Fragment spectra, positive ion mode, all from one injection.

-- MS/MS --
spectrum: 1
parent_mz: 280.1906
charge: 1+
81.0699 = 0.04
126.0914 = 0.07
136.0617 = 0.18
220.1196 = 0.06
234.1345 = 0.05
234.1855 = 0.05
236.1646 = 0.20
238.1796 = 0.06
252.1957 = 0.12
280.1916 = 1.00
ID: Main product ions: 252.1957 C15H26NO2+, 236.1646 C14H22NO2+, 126.0914 C7H12NO+. C16H26NO3+; most likely C16H25NO3 as [M+H]+. No structure assigned. Confidence 0.78. It comes off at 3.1 min.
Possible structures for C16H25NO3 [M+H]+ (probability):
  CC1CCCN(C(=O)C23CCC(C)(C(=O)O2)C3(C)C)C1 0.09
  O=C(O)C1CCCC(C(=O)N2CCC3CCCCC32)C1 0.04
  other 0.87

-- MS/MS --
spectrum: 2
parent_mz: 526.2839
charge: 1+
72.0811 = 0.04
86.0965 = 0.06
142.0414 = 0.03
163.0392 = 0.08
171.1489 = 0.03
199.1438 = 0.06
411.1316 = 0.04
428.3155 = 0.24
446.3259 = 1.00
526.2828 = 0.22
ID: Ion formula probably C27H44NO7S+. A better scan would help confirm this. Confidence 0.75. It comes off at 3.1 min.

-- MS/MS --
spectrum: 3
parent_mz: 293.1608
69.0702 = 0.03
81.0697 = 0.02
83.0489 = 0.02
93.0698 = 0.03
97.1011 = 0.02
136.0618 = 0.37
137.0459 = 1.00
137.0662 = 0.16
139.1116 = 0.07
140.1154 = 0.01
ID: Ion formula probably C13H26NO4S+. What was isolated is the M+1 isotope of that ion. It comes off at 3.1 min.

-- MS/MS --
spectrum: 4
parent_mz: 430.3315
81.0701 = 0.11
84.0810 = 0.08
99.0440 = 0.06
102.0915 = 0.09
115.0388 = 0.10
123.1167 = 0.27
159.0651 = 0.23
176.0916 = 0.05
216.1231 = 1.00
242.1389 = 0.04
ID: Fragments with one fitting formula: 159.0651 C7H11O4+, 123.1167 C9H15+, 81.0701 C6H9+. It comes off at 3.1 min.

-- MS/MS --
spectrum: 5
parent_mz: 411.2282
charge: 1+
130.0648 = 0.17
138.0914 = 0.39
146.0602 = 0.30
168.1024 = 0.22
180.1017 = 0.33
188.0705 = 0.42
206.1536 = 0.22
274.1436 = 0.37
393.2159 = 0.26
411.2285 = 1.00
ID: C24H31N2O4+; most likely C24H30N2O4 as [M+H]+. No structure assigned. A better scan would help confirm this. Confidence 0.83. It comes off at 3.2 min.

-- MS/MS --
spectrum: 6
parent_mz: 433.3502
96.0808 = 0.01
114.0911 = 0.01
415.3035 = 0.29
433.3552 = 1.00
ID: Ion formula probably C27H46NO3+. What was isolated is the M+1 isotope of that ion. It comes off at 3.2 min.

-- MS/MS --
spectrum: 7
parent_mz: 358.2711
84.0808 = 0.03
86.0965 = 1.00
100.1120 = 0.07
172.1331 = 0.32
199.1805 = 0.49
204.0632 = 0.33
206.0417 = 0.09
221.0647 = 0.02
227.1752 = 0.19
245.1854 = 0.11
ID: C18H36N3O4+; most likely C18H35N3O4 as [M+H]+. No structure assigned. Confidence 0.94. It comes off at 3.2 min.
Possible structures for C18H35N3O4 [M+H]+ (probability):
  Leu-leu-leu, CC(C)CC(N)C(=O)NC(CC(C)C)C(=O)NC(CC(C)C)C(=O)O 0.15
  Ile-Ile-Ile, CCC(C)C(N)C(=O)NC(C(=O)NC(C(=O)O)C(C)CC)C(C)CC 0.04
  other 0.81

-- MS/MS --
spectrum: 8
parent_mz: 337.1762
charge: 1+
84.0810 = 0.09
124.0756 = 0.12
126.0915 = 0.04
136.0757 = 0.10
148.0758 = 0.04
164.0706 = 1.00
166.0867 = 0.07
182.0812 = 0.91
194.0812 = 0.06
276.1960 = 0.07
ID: C17H25N2O5+; most likely C17H24N2O5 as [M+H]+. No structure assigned. A better scan would help confirm this. Confidence 0.74. It comes off at 3.2 min.

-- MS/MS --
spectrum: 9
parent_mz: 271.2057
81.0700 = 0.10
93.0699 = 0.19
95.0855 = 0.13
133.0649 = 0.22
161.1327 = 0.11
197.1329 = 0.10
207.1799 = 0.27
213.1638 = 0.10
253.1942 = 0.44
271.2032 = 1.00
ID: Losses from the precursor: H2O to 253.1942. Fragments with one fitting formula: 161.1327 C12H17+, 95.0855 C7H11+, 93.0699 C7H9+. It comes off at 3.2 min.

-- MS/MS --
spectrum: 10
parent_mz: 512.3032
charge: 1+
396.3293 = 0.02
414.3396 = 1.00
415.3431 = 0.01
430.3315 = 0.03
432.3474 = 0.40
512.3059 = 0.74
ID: Ion formula probably C27H46NO6S+. It comes off at 3.2 min.

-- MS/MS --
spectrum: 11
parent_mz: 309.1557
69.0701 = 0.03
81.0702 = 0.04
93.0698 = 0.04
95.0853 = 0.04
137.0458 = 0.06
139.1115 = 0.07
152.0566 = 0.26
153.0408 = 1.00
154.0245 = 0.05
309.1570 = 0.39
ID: Ion formula probably C14H21N4O4+. Another ion of the same compound would help confirm this. Confidence 0.70. It comes off at 3.2 min.

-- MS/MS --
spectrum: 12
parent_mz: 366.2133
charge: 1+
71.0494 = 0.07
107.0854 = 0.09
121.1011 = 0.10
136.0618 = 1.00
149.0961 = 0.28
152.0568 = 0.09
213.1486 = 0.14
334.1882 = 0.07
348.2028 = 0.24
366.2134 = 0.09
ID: Ion formula probably C17H28N5O4+. Confidence 0.61. It comes off at 3.2 min.

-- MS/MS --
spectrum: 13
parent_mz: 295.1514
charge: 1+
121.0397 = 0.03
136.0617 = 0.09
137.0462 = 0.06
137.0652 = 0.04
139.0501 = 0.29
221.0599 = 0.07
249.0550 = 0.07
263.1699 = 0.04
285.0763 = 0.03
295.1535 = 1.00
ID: Fragments with one fitting formula: 137.0462 C5H5N4O+, 136.0617 C5H6N5+. It comes off at 3.3 min.

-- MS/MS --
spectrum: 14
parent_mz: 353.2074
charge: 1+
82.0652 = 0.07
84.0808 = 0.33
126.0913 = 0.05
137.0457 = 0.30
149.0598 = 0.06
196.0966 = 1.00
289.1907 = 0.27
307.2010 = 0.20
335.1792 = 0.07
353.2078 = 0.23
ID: C18H29N2O5+; most likely C18H28N2O5 as [M+H]+. No structure assigned. A better scan would help confirm this. Confidence 0.72. It comes off at 3.3 min.

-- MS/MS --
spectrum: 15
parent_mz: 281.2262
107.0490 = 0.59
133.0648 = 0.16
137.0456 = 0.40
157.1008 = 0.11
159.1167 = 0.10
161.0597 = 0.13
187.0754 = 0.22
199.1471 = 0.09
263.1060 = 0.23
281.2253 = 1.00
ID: Fragments with one fitting formula: 159.1167 C12H15+, 157.1008 C12H13+. It comes off at 3.3 min.

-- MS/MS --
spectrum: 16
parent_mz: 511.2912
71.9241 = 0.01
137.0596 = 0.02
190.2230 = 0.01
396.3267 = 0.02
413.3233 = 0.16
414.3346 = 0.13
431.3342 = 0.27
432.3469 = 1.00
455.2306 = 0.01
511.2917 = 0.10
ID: Ion formula probably C27H44NO6S+. What was isolated is the M+1 isotope of that ion. It comes off at 3.3 min.

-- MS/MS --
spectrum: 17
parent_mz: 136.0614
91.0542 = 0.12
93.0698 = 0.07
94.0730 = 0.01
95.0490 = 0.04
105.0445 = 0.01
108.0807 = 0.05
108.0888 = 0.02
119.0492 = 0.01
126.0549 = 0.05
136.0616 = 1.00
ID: Ion formula probably C5H6N5+. This spectrum alone may not be enough to confirm it. It comes off at 3.4 min.

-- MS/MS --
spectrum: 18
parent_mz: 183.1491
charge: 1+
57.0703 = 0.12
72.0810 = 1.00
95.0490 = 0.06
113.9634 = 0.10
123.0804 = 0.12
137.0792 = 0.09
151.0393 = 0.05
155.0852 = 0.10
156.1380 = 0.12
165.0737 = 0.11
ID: Fragments: 123.0804 C8H11O+, 72.0810 C4H10N+. C10H19N2O+; most likely C10H18N2O as [M+H]+. No structure assigned. Confidence 0.89. It comes off at 3.4 min.

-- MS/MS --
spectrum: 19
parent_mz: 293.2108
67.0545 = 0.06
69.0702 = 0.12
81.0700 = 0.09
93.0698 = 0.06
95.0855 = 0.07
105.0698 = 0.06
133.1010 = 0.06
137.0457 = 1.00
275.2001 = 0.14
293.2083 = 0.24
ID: The ion is C18H29O3+. Some main peaks are unassigned, so the spectrum may be mixed. It comes off at 3.4 min.

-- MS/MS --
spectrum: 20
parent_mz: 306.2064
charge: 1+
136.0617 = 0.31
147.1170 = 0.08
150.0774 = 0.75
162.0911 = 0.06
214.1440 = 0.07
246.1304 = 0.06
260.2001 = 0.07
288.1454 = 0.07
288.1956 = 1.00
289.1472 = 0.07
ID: Fragment formulas: 288.1956 C18H26NO2+, 260.2001 C17H26NO+, 214.1440 C11H20NO3+, 162.0911 C10H12NO+. C18H28NO3+; most likely C18H27NO3 as [M+H]+. No structure assigned. It comes off at 3.4 min.

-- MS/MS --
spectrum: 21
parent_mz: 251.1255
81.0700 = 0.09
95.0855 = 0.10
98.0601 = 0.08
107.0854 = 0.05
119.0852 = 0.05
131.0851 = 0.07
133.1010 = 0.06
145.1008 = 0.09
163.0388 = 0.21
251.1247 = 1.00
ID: Ion formula probably C12H20NaO4+. Another ion of the same compound would help confirm this. Confidence 0.88. It comes off at 3.4 min.

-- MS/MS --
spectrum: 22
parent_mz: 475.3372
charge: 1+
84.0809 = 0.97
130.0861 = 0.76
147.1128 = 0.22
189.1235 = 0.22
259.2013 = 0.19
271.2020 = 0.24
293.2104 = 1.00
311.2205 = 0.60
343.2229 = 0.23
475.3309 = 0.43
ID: Fragment formulas: 311.2205 C18H31O4+, 271.2020 C14H27N2O3+, 130.0861 C6H12NO2+, 84.0809 C5H10N+. Ion formula probably C24H47N2O7+. Confidence 0.59. It comes off at 3.4 min.

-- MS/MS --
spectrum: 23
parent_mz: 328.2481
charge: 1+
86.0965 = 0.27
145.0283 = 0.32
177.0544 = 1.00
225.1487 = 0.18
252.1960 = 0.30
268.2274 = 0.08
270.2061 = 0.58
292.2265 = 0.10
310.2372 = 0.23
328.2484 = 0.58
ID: Fragment formulas: 270.2061 C15H28NO3+, 252.1960 C15H26NO2+, 86.0965 C5H12N+. The ion is C18H34NO4+. Confidence 0.95. It comes off at 3.4 min.

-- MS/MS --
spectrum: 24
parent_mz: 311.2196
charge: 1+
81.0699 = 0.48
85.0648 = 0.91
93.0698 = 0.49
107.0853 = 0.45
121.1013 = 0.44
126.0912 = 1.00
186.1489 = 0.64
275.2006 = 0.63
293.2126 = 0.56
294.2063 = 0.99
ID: Fragments with one fitting formula: 93.0698 C7H9+, 85.0648 C5H9O+, 81.0699 C6H9+. It comes off at 3.5 min.

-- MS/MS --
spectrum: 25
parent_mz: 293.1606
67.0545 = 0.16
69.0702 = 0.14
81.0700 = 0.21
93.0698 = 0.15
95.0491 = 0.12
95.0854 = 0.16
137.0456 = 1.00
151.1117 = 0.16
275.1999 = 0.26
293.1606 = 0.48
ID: Ion formula probably C14H21N4O3+. This spectrum alone may not be enough to confirm it. Confidence 0.57. It comes off at 3.5 min.
Possible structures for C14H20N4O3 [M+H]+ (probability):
  N=C(N)NCC(O)CCNC(=O)C=Cc1ccc(O)cc1 0.18
  NC(N)=NCCC(O)CNC(=O)C=Cc1ccc(O)cc1 0.09
  other 0.73

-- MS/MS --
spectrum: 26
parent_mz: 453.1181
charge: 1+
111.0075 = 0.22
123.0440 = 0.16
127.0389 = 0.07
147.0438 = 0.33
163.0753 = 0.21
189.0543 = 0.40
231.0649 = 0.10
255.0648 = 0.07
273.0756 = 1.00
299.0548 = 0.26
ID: Main product ions: 299.0548 C16H11O6+, 273.0756 C15H13O5+, 189.0543 C11H9O3+, 147.0438 C9H7O2+. Ion formula probably C24H21O9+. Confidence 0.77. It comes off at 3.5 min.

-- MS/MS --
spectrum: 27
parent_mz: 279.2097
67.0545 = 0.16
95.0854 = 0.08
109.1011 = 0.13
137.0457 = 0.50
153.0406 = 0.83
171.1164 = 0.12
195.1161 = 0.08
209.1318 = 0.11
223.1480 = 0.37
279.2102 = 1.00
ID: Losses from the precursor: C4H8 to 223.1480. Fragments with one fitting formula: 171.1164 C13H15+, 109.1011 C8H13+, 67.0545 C5H7+. It comes off at 3.5 min.

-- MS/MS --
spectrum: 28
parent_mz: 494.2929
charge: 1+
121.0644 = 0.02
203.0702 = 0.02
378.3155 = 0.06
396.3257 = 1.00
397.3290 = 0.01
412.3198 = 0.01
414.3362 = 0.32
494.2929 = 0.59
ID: Assigned ions: 414.3362 C27H44NO2+, 396.3257 C27H42NO+. C27H44NO5S+; most likely C27H43NO5S as [M+H]+. No structure assigned. Confidence 0.76. It comes off at 3.5 min.

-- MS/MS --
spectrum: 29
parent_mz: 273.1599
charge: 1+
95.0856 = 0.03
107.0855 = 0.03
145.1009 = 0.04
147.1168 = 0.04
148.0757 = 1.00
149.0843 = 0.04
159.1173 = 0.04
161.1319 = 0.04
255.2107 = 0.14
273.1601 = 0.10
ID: Ion formula probably C16H21N2O2+. A better scan would help confirm this. Confidence 0.69. It comes off at 3.5 min.

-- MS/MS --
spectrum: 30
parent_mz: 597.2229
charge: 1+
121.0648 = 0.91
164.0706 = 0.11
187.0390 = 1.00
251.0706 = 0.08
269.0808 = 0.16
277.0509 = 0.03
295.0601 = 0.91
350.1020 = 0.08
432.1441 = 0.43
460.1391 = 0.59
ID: [M+H]+ of C34H32N2O8; best candidate, uncertain: Cannabisin B, O=C(NCCc1ccc(O)cc1)C1=Cc2cc(O)c(O)cc2C(c2ccc(O)c(O)c2)C1C(=O)NCCc1ccc(O)cc1. Confidence 0.53. It comes off at 3.6 min.
Possible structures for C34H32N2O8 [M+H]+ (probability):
  Cannabisin B, O=C(NCCc1ccc(O)cc1)C1=Cc2cc(O)c(O)cc2C(c2ccc(O)c(O)c2)C1C(=O)NCCc1ccc(O)cc1 0.53
  O=C(C=C1c2ccc(O)c(O)c2C(c2ccc(O)c(O)c2)C1C(=O)NCCc1ccc(O)cc1)NCCc1ccc(O)cc1 0.05
  O=C(C=C1c2cc(O)c(O)cc2C(c2ccc(O)c(O)c2)C1C(=O)NCCc1ccc(O)cc1)NCCc1ccc(O)cc1 0.04
  O=C(NCCc1ccc(O)cc1)C1C(=Cc2ccc(O)c(O)c2)C(=O)N(CCc2ccc(O)cc2)C1c1ccc(O)c(O)c1 0.03
  other 0.35

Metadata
Source given for the study: environmental samples
Instrument: Q Exactive
Preparation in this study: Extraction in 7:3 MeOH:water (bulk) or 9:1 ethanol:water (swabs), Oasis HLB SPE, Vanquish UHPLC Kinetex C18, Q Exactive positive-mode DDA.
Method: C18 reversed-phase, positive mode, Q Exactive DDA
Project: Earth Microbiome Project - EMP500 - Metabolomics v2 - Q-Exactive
